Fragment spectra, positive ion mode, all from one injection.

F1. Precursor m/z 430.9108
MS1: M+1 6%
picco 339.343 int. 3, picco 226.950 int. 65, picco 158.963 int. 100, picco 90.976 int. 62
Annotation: Reads as inorganic or metal-containing ion. tR 8.3 min. CE 27.

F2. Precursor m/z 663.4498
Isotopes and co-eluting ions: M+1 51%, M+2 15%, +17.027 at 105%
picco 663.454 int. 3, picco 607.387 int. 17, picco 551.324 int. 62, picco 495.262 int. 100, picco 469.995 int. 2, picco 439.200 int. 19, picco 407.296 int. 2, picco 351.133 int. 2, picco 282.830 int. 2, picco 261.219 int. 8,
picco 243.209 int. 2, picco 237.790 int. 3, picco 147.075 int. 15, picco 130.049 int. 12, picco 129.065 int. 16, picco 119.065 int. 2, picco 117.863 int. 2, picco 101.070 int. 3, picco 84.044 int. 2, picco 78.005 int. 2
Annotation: [M+H]+ of C42H63O4P; probably Tris(2,4-di-tert-butylphenyl)phosphate, CC(C)(C)c1ccc(OP(=O)(Oc2ccc(C(C)(C)C)cc2C(C)(C)C)Oc2ccc(C(C)(C)C)cc2C(C)(C)C)c(C(C)(C)C)c1 or a near isomer. tR 8.2 min. CE 27.
Structure candidates for C42H63O4P [M+H]+, most likely first: Tris(2,4-di-tert-butylphenyl)phosphate, CC(C)(C)c1ccc(OP(=O)(Oc2ccc(C(C)(C)C)cc2C(C)(C)C)Oc2ccc(C(C)(C)C)cc2C(C)(C)C)c(C(C)(C)C)c1 0.39 | tris(3,5-ditert-butylphenyl) phosphate, CC(C)(C)c1cc(OP(=O)(Oc2cc(C(C)(C)C)cc(C(C)(C)C)c2)Oc2cc(C(C)(C)C)cc(C(C)(C)C)c2)cc(C(C)(C)C)c1 0.04 | none of these 0.57
Fragment ions: 261.219: C18H29O+ | 439.200: C26H32O4P+ | 495.262: C30H40O4P+ | 551.324: C34H48O4P+ | 607.387: C38H56O4P+ | 663.454: precursor

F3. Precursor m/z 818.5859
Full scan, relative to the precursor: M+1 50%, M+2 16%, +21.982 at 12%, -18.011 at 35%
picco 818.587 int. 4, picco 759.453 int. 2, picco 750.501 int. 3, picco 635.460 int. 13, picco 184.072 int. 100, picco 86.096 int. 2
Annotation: Likely the lipid PC 36:2;O2 (C44H84NO10P, [M+H]+). A better scan would help confirm this. tR 8.2 min. CE 27.
Fragment ions: 184.072: C5H15NO4P+ | 635.460: C34H68O8P+ | 818.587: precursor

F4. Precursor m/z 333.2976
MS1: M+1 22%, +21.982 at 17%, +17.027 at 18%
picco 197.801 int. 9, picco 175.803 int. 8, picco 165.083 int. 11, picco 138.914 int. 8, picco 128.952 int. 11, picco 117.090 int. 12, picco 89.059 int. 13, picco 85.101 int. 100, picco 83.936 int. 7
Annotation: Tentative composition C19H41O4+. A better scan would help confirm this. tR 8.3 min. CE 27.
Fragment ions: 85.101: C6H13+ | 117.090: C6H13O2+

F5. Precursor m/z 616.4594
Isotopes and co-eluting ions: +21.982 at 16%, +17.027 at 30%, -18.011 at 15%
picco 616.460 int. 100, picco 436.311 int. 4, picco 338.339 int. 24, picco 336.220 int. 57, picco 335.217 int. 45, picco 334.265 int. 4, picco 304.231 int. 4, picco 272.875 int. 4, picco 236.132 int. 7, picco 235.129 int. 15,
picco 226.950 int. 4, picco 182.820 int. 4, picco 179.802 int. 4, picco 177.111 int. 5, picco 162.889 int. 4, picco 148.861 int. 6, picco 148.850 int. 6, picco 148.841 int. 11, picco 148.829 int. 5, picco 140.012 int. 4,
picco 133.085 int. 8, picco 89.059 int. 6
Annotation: Composition C36H64NaO6+; not identified further. The selected precursor is its M+1 isotope peak. tR 8.2 min. CE 27.

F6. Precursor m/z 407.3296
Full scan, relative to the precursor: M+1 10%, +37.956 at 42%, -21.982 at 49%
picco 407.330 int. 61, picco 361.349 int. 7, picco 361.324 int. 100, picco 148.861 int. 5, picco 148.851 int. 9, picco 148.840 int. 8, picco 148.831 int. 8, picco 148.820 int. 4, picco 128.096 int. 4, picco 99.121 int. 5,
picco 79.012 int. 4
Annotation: Tentative composition C23H45NNaO3+. The selected precursor is its M+1 isotope peak. tR 8.2 min. CE 27.

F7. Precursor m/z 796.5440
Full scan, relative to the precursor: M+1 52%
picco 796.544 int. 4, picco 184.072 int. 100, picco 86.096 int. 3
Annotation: Likely formula C44H78NO9P ([M+H]+, ion C44H79NO9P+). tR 8.2 min. CE 27.
Fragment ions: 184.072: C5H15NO4P+ | 796.544: precursor

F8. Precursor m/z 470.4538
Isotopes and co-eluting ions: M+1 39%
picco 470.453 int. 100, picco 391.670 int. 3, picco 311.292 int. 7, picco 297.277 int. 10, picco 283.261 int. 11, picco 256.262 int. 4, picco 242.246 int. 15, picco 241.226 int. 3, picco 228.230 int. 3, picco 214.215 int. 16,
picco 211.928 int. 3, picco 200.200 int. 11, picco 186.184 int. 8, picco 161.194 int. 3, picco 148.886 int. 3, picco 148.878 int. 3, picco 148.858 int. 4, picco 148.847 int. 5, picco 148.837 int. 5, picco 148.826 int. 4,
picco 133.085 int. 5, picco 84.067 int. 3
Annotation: Ranked ion formulas (unconfirmed): C29H60NO3+, score 0.29. tR 8.3 min. CE 27.

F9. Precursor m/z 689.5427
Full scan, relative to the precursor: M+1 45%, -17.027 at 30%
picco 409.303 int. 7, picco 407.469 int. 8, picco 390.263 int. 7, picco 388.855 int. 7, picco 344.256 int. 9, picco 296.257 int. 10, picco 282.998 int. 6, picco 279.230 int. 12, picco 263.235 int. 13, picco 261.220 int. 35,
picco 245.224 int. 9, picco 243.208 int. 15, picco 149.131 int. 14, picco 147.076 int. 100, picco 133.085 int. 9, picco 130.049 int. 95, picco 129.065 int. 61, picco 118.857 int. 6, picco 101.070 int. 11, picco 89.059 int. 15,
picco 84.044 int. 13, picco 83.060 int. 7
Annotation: Likely formula C41H72N2O6 ([M+H]+, ion C41H73N2O6+). tR 8.3 min. CE 27.
Structure candidates for C41H72N2O6 [M+H]+, most likely first: CCCCCCCCC=CCCCCCCCC(=O)OC(C)CCCC=CCC=CCCCCCCCC(=O)NC(CCC(N)=O)C(=O)O (in silico) 0.07 | CCCCCC=CCC=CC(CCCCCCC(=O)NC(CCC(N)=O)C(=O)O)OC(=O)CCCCCCCC=CCCCCCCCC (in silico) 0.05 | none of these 0.88
Fragment ions: 83.060: C4H7N2+ | 84.044: C4H6NO+ | 101.070: C4H9N2O+ | 129.065: C5H9N2O2+ | 130.049: C5H8NO3+ | 147.076: C5H11N2O3+ | 149.131: C11H17+ | 243.208: C18H27+ | 245.224: C18H29+ | 261.220: C18H29O+ | 263.235: C18H31O+ | 279.230: C18H31O2+ | 296.257: C18H34NO2+ | 344.256: C22H34NO2+ | 390.263: C23H36NO4+ | 409.303: C23H41N2O4+

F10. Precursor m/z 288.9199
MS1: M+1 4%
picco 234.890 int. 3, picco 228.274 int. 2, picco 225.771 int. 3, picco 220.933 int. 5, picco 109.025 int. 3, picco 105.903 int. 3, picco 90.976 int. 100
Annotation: Reads as inorganic or metal-containing ion. tR 8.3 min. CE 27.

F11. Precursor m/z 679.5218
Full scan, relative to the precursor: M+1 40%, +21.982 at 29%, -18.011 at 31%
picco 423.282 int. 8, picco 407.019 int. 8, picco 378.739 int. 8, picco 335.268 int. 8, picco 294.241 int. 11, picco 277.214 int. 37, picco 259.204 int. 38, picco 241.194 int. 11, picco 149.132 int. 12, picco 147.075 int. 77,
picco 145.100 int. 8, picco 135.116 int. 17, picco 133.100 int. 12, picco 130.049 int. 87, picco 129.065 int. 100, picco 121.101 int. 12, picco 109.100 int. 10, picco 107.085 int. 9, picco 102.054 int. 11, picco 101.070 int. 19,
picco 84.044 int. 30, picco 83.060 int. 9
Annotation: By mass alone: 102.054 C4H8NO2+, 101.070 C4H9N2O+. tR 8.2 min. CE 27.

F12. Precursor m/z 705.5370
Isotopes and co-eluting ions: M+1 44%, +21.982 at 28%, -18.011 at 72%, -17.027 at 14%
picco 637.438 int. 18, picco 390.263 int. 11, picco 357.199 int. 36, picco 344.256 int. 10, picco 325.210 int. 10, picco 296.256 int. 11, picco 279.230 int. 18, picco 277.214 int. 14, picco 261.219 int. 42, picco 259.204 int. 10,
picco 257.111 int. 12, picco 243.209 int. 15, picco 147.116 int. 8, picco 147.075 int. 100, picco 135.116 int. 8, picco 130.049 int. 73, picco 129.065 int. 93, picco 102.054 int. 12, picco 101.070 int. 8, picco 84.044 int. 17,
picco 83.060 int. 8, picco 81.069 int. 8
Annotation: By mass alone: 102.054 C4H8NO2+, 101.070 C4H9N2O+. tR 8.3 min. CE 27.

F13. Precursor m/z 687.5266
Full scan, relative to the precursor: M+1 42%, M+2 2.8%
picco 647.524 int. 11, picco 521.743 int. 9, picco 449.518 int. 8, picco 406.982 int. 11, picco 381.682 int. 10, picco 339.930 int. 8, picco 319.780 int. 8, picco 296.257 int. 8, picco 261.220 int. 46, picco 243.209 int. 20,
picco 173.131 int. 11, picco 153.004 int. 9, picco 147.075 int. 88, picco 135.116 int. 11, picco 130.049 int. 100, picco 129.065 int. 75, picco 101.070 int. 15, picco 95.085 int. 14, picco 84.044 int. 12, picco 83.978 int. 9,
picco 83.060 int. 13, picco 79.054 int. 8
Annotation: Tentatively CCCCCC=CCC=CCCCCCCCC(=O)OC(C)CCCC=CCC=CCCCCCCCC(=O)NC(CCC(N)=O)C(=O)O or a related isomer (C41H70N2O6, [M+H]+). tR 8.3 min. CE 27.
Structure candidates for C41H70N2O6 [M+H]+, most likely first: CCCCCC=CCC=CCCCCCCCC(=O)OC(C)CCCC=CCC=CCCCCCCCC(=O)NC(CCC(N)=O)C(=O)O 0.23 | CCCCCC=CCC=CCCCCCCCC(=O)OC(C=CCC=CCCCCC)CCCCCCC(=O)NC(CCC(N)=O)C(=O)O (in silico) 0.04 | none of these 0.73
Fragment ions: 79.054: C6H7+ | 83.060: C4H7N2+ | 84.044: C4H6NO+ | 95.085: C7H11+ | 101.070: C4H9N2O+ | 129.065: C5H9N2O2+ | 130.049: C5H8NO3+ | 135.116: C10H15+ | 147.075: C5H11N2O3+ | 173.131: C13H17+ | 243.209: C18H27+ | 261.220: C18H29O+ | 296.257: C18H34NO2+ | 647.524: C40H71O6+

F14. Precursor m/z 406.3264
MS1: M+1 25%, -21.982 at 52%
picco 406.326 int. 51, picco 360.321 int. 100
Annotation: Tentative composition C23H45NNaO3+. tR 8.3 min. CE 27.
Structure candidates for C23H45NO3 [M+Na]+, most likely first: Serinolamide A, CCCCCCCCCCCCCC=CCCC(=O)N(C)C(CO)COC 0.17 | none of these 0.83
Fragment ions: 360.321: C22H43NNaO+ | 406.326: precursor

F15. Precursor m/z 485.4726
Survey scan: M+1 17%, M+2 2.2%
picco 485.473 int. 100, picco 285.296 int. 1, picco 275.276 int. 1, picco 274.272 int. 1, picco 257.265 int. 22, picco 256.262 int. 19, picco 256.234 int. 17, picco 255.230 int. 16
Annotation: Composition C30H62NO3+; not identified further. The selected precursor is its M+1 isotope peak. tR 8.3 min. CE 27.

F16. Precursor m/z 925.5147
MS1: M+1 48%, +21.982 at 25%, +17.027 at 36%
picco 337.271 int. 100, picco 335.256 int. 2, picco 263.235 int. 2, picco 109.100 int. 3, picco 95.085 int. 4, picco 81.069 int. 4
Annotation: [M+H]+ of C45H82O15P2; probably DLCL 36:4, CCCCCC=CC=CCCCCCCCCC(=O)OCC(O)COP(=O)(O)OCC(O)COP(=O)(O)OCC(O)COC(=O)CCCCCCCCC=CC=CCCCCC or a near isomer. Likely class: Glycerophospholipids. tR 8.3 min. CE 27.
Structure candidates for C45H82O15P2 [M+H]+, most likely first: DLCL 36:4, CCCCCC=CC=CCCCCCCCCC(=O)OCC(O)COP(=O)(O)OCC(O)COP(=O)(O)OCC(O)COC(=O)CCCCCCCCC=CC=CCCCCC 0.39 | none of these 0.61
Fragment ions: 337.271: C21H37O3+

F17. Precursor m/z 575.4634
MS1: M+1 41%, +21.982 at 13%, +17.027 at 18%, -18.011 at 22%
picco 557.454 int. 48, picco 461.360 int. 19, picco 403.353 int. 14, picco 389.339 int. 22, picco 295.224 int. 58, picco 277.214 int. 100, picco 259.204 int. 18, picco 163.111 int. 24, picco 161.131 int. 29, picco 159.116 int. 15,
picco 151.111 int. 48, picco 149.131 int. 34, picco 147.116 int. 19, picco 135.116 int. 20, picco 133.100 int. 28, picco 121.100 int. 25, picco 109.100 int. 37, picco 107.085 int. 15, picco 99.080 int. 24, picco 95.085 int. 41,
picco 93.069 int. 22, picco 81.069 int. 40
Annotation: Tentative composition C36H63O5+. A better scan would help confirm this. tR 8.3 min. CE 27.
Fragment ions: 81.069: C6H9+ | 93.069: C7H9+ | 95.085: C7H11+ | 99.080: C6H11O+ | 107.085: C8H11+ | 109.100: C8H13+ | 121.100: C9H13+ | 133.100: C10H13+ | 135.116: C10H15+ | 147.116: C11H15+ | 149.131: C11H17+ | 151.111: C10H15O+ | 159.116: C12H15+ | 161.131: C12H17+ | 163.111: C11H15O+ | 259.204: C18H27O+ | 277.214: C18H29O2+ | 295.224: C18H31O3+ | 389.339: C26H45O2+ | 403.353: C27H47O2+ | 461.360: C29H49O4+ | 557.454: C36H61O4+

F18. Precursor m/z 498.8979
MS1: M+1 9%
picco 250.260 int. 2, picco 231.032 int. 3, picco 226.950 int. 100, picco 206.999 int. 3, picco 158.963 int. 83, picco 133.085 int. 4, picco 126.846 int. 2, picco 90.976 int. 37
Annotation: Reads as inorganic or metal-containing ion. tR 8.3 min. CE 27.

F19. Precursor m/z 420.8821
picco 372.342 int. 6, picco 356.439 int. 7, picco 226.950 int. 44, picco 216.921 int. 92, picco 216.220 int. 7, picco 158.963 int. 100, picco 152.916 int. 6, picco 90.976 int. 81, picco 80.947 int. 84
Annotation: Reads as inorganic or metal-containing ion. tR 8.3 min. CE 27.

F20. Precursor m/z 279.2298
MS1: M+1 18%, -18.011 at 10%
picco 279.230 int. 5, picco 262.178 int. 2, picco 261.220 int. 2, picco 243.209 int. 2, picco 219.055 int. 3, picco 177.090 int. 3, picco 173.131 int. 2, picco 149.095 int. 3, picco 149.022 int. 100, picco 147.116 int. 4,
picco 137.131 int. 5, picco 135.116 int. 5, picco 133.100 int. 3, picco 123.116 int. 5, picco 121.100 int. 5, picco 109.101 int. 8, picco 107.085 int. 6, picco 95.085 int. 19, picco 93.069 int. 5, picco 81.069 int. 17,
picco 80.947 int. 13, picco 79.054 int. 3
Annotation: Composition C18H31O2+; not identified further. Some main peaks are unassigned, so the spectrum may be mixed. tR 8.3 min. CE 27.

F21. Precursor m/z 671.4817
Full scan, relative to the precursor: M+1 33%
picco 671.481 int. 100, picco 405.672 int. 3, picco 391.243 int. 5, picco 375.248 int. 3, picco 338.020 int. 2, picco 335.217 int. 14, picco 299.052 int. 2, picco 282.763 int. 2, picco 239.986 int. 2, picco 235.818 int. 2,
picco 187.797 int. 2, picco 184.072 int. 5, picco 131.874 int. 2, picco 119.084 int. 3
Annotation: Ranked ion formulas (unconfirmed): C34H68N2NaO9+, score 0.09. tR 8.3 min. CE 27.

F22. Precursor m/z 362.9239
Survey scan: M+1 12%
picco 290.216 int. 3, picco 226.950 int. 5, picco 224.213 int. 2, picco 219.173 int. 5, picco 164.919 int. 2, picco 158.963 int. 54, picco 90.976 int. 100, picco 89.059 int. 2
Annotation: Likely salt cluster ion: C5H5O10Na6+. tR 8.3 min. CE 27.

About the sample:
Organism or sample type: Helicoverpa armigera
Instrument: Thermo Fusion Tribrid Orbitrap
Time: mid response (12-24 h)
Material: whole larvae
Method: positive mode
Treatment: artificial diet (control)
Medium: artificial diet
Run details: sample source: Mid
Project: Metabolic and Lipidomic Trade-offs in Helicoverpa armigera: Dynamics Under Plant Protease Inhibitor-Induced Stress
